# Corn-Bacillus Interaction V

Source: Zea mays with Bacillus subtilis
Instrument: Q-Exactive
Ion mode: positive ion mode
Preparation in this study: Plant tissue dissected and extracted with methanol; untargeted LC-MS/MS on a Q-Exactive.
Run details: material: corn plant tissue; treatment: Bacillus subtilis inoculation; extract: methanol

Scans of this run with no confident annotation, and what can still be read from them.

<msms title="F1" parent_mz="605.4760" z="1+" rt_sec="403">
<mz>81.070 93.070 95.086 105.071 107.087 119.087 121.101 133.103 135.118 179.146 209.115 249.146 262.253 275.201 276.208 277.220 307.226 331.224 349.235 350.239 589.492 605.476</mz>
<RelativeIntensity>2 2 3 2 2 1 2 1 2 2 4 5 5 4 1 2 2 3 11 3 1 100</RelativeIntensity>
<ion>"C6H9+" "C7H9+" "C7H11+" "" "" "" "C9H13+" "" "" "" "C10H18NaO3+" "C13H22NaO3+" "" "C18H27O2+" "" "" "" "C19H32NaO3+" "C19H34NaO4+" "" "" "C35H66NaO6+ (precursor)"</ion>
</msms>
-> C35H66NaO6+; most likely C35H66O6 as [M+Na]+. No structure assigned. A better scan would help confirm this.

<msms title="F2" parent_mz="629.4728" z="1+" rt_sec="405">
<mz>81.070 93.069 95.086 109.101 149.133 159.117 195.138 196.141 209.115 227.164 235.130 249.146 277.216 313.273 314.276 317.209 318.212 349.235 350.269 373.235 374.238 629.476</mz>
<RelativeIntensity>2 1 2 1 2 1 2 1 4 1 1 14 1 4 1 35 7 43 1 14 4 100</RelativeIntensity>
<ion>"C6H9+" "" "C7H11+" "" "C11H17+" "" "C12H19O2+" "" "C10H18NaO3+" "" "" "C13H22NaO3+" "" "C19H37O3+" "" "C18H30NaO3+" "" "C19H34NaO4+" "" "C21H34NaO4+" "" "C37H66NaO6+ (precursor)"</ion>
</msms>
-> Tentative composition C37H66NaO6+.

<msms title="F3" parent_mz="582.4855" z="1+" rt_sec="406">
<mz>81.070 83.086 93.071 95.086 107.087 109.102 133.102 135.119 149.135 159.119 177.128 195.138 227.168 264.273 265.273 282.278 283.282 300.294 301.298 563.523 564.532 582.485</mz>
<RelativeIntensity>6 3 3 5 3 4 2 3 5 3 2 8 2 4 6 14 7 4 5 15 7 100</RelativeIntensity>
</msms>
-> The ion is C36H65NNaO3+. Another ion of the same compound would help confirm this.

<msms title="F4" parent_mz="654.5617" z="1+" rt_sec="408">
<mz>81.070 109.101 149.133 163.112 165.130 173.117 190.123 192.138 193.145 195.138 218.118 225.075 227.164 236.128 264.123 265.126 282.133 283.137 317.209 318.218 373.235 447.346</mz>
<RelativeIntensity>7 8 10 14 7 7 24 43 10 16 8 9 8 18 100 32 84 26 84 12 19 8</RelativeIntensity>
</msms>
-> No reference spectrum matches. Formula: undetermined. Small ions: 149.133 C11H17+, 109.101 C8H13+, 81.070 C6H9+.

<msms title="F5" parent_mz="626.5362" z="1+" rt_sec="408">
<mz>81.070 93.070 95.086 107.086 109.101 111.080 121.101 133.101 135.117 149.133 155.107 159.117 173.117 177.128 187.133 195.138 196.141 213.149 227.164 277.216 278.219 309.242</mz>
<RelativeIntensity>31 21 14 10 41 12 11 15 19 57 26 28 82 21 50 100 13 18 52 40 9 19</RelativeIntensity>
<ion>"C6H9+" "C7H9+" "C7H11+" "C8H11+" "C8H13+" "C7H11O+" "C9H13+" "C10H13+" "C10H15+" "C11H17+" "C9H15O2+" "C12H15+" "C9H17O3+" "C12H17O+" "C10H19O3+" "C12H19O2+" "" "C12H21O3+" "C13H23O3+" "C18H29O2+" "" "C19H33O3+"</ion>
</msms>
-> C37H72NO6+; most likely C37H68O6 as [M+NH4]+. No structure assigned.

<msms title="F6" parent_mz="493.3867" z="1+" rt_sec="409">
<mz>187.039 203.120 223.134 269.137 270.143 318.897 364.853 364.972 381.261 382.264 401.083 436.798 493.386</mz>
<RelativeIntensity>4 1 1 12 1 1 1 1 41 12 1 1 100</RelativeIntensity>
<ion>"" "" "" "C12H22NaO5+" "" "" "" "" "C20H38NaO5+ (loss of C8H16)" "" "" "" "C28H54NaO5+ (precursor)"</ion>
</msms>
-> C28H54NaO5+; most likely C28H54O5 as [M+Na]+. No structure assigned.
Possible structures for C28H54O5 [M+Na]+ (probability): 2-ethylhexyl 6-[6-(2-ethylhexoxy)-6-oxohexoxy]hexanoate, CCCCC(CC)COC(=O)CCCCCOCCCCCC(=O)OCC(CC)CCCC 0.21; CCCCC(CC)COC(=O)CC(OCC(CC)CCCC)C(=O)OCC(CC)CCCC (in silico) 0.03; other 0.76

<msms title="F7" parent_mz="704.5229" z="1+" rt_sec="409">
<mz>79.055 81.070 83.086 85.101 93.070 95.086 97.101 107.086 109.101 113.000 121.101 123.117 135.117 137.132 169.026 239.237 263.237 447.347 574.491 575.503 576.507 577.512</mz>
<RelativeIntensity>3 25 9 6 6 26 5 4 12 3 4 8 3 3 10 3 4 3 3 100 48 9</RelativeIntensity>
<ion>"" "C6H9+" "C6H11+" "C6H13+" "C7H9+" "C7H11+" "C7H13+" "" "C8H13+" "" "C9H13+" "C9H15+" "" "" "C4H10O5P+" "" "" "" "" "C37H67O4+ (loss of CH8NO4P)" "" ""</ion>
</msms>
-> C38H75NO8P+; most likely C38H71O8P as [M+NH4]+. No structure assigned.
Possible structures for C38H71O8P [M+NH4]+ (probability): CCCCCC=CCC=CCCCCCCCC(=O)OC(COC(=O)CCCCCCCCCCCCCCC)COP(=O)(O)OC 0.30; CCCCCC=CCC=CCCCCCCCC(=O)OCC(COP(=O)(O)OC)OC(=O)CCCCCCCCCCCCCCC (in silico) 0.04; other 0.66

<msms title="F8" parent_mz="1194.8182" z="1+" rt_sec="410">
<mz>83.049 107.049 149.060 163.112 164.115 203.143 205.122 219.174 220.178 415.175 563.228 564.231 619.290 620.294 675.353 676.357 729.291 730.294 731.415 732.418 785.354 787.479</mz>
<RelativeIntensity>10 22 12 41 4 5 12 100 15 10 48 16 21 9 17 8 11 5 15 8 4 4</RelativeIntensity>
<ion>"C5H7O+" "C7H7O+ hydroxybenzyl" "C9H9O2+" "C11H15O+" "" "C14H19O+" "C13H17O2+" "C15H23O+ (*Cc1cc(C(C)(C)C)c(O)c(C(C)(C)C)c1)" "" "C23H27O7+" "" "" "" "" "C40H51O9+" "" "C41H45O12+" "" "C44H59O9+" "" "" ""</ion>
</msms>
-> Likely Antioxidant 1010, CC(C)(C)c1cc(CCC(=O)OCC(COC(=O)CCc2cc(C(C)(C)C)c(O)c(C(C)(C)C)c2)(COC(=O)CCc2cc(C(C)(C)C)c(O)c(C(C)(C)C)c2)COC(=O)CCc2cc(C(C)(C)C)c(O)c(C(C)(C)C)c2)cc(C(C)(C)C)c1O (C73H108O12, [M+NH4]+).
Possible structures for C73H108O12 [M+NH4]+ (probability): Antioxidant 1010, CC(C)(C)c1cc(CCC(=O)OCC(COC(=O)CCc2cc(C(C)(C)C)c(O)c(C(C)(C)C)c2)(COC(=O)CCc2cc(C(C)(C)C)c(O)c(C(C)(C)C)c2)COC(=O)CCc2cc(C(C)(C)C)c(O)c(C(C)(C)C)c2)cc(C(C)(C)C)c1O 0.84; other 0.16

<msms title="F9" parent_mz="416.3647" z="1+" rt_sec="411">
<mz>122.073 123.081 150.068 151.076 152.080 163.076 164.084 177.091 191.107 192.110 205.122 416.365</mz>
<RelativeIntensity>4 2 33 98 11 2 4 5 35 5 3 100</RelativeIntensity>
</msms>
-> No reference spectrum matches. Ranked ion formulas (unconfirmed): C24H51NO2P+ (score 0.13, explains 84%).

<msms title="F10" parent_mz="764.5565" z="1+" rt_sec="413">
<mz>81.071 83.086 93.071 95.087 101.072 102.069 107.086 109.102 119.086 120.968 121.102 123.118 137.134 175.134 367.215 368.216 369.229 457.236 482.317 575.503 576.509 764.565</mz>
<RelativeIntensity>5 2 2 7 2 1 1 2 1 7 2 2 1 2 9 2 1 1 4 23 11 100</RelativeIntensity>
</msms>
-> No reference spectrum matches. Formula: undetermined. Small ions: 123.118 C9H15+, 121.102 C9H13+, 119.086 C9H11+, 109.102 C8H13+, 107.086 C8H11+, 93.071 C7H9+, 83.086 C6H11+, 81.071 C6H9+.

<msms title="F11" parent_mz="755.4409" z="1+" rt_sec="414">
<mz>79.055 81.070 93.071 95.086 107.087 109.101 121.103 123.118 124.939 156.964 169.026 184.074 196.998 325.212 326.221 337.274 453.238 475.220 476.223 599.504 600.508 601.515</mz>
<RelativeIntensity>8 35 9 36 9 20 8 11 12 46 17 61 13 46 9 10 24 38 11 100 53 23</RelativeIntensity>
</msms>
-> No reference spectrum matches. Formula: undetermined. Small ions: 109.101 C8H13+, 95.086 C7H11+, 81.070 C6H9+, 79.055 C6H7+.

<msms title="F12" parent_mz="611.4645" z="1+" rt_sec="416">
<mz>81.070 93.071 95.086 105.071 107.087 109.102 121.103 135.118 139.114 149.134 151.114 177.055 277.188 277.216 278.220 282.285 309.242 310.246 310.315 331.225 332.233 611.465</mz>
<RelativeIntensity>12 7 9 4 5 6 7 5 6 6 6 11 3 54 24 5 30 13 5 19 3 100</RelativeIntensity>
<ion>"C6H9+" "" "C7H11+" "C8H9+" "" "C8H13+" "" "" "" "" "" "C10H9O3+" "" "C18H29O2+" "" "" "" "" "" "C19H32NaO3+" "" "C37H64NaO5+ (precursor)"</ion>
</msms>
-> Tentative composition C37H64NaO5+.

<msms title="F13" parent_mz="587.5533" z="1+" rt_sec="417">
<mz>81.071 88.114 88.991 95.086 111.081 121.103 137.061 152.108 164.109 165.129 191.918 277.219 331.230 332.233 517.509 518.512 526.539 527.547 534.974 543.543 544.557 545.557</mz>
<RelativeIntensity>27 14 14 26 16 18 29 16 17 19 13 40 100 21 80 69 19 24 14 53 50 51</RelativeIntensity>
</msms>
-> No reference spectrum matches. Formula: undetermined. Small ions: 152.108 C9H14NO+, 137.061 C8H9O2+, 111.081 C7H11O+, 95.086 C7H11+, 81.071 C6H9+.

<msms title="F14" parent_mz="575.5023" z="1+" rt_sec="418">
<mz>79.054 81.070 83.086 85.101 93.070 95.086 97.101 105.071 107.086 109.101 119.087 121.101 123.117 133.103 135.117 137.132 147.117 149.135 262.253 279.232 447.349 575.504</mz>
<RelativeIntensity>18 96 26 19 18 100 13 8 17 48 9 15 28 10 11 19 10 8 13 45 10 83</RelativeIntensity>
<ion>"C6H7+" "C6H9+" "C6H11+" "C6H13+" "C7H9+" "C7H11+" "C7H13+" "" "C8H11+" "C8H13+" "" "C9H13+" "C9H15+" "" "C10H15+" "C10H17+" "C11H15+" "" "" "C18H31O2+" "C28H47O4+ (loss of C9H20)" "C37H67O4+ (precursor)"</ion>
</msms>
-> C37H67O4+; most likely C37H68O5 as [M+H-H2O]+. No structure assigned. Likely class: Glycerolipids.

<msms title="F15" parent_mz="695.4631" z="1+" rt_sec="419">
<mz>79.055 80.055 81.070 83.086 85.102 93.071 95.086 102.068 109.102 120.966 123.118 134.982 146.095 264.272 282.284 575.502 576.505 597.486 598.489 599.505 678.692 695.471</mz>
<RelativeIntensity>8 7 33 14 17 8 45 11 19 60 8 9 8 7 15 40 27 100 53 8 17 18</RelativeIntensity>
<ion>"C6H7+" "" "C6H9+" "C6H11+" "C6H13+" "C7H9+" "C7H11+" "" "" "" "C9H15+" "CH5NaO4P+" "" "" "" "C35H68NaO4+ (loss of C2HO4P)" "" "C37H66NaO4+ (loss of H3PO4)" "" "" "" ""</ion>
</msms>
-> C37H69NaO8P+; most likely C37H69O8P as [M+Na]+. No structure assigned. Likely class: Glycerophospholipids.
